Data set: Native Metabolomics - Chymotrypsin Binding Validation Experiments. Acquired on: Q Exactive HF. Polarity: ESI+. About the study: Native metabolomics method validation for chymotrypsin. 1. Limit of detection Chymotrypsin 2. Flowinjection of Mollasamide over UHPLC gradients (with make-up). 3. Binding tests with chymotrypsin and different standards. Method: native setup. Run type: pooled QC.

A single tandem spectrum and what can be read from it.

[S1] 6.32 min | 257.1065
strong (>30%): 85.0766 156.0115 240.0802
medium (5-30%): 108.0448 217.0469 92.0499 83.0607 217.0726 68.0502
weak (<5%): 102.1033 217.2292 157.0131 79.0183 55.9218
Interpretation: Precursor loses NH3 to 240.0802. Fragments with one fitting formula: 108.0448 C6H6NO+, 92.0499 C6H6N+, 85.0766 C4H9N2+, 83.0607 C4H7N2+, 68.0502 C4H6N+. No formula scored well. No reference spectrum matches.
